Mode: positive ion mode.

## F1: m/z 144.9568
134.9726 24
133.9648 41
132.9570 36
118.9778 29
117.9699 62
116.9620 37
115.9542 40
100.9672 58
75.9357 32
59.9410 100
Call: Reads as inorganic or metal-containing ion.

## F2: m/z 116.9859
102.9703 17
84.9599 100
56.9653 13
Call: Reads as inorganic or metal-containing ion.

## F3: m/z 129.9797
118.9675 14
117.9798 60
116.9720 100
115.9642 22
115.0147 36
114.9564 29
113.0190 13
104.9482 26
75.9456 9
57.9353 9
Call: Reads as inorganic or metal-containing ion.

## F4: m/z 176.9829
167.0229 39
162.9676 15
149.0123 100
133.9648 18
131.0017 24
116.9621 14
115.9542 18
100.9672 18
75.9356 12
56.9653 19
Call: Reads as inorganic or metal-containing ion.

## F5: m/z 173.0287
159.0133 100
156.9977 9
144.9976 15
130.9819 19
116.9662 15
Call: Probably not a sample metabolite as such: magnesium adduct ion, MgC4H6N4ONa+.

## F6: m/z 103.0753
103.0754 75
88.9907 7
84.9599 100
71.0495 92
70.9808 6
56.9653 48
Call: Likely formula C5H10O2 ([M+H]+, ion C5H11O2+).

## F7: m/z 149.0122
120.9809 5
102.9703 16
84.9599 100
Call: Probably not a sample metabolite as such: calcium adduct ion, CaC3H9O4+.

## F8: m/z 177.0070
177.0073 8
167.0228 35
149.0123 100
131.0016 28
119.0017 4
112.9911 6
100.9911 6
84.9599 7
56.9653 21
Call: Probably not a sample metabolite as such: calcium adduct ion, CaC4H9O5+.

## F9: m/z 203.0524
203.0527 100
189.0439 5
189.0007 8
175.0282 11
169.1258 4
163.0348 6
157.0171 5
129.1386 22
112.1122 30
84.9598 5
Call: Unknown.

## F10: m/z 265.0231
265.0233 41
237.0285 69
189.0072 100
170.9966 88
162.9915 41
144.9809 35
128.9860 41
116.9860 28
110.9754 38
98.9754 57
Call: Probably not a sample metabolite as such: calcium adduct ion, CaC7H13O8+.

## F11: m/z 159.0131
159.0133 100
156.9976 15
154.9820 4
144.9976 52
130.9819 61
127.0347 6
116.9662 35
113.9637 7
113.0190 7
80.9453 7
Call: Reads as inorganic or metal-containing ion.

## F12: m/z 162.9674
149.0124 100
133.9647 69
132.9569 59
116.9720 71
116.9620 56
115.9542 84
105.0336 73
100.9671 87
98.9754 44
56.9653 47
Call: Reads as inorganic or metal-containing ion.

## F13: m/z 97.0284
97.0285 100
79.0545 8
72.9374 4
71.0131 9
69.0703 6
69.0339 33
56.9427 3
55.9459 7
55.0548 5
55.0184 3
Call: Tentative composition C5H5O2+. The call may need more than this one scan.
Structure candidates for C5H4O2 [M+H]+, most likely first: 20% 4-Pyrone, O=c1ccocc1; 3% 2,5-dioxabicyclo[4.1.0]hepta-1(6),3-diene, C1=COC2=C(C2)O1; 77% something else
Fragment ions: m/z 55.0184 C3H3O+; m/z 69.0339 C4H5O+; m/z 71.0131 C3H3O2+; m/z 97.0285 precursor

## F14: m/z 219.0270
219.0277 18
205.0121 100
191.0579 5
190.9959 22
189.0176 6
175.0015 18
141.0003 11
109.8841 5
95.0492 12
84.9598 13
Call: Losses from the precursor: C2H4 to 190.9959. By mass alone: 95.0492 C6H7O+.

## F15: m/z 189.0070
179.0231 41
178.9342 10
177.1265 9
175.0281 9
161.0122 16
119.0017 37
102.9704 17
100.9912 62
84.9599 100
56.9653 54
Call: Probably not a sample metabolite as such: calcium adduct ion, CaC5H9O5+.

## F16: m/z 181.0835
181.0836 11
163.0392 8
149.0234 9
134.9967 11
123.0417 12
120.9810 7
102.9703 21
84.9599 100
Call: Tentative composition C8H14NaO3+. The call may need more than this one scan. Much of the strong signal is not assigned to this ion.

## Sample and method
MS platform: Q Exactive
Preparation in this study: Chemical standards in a well plate, analysed on a Q Exactive in positive mode.
This injection: method: Q Exactive, positive mode; run type: standard
Study: MSMS-Chooser - GNPS00001
Tags: GNPS, Chemical standards
Repository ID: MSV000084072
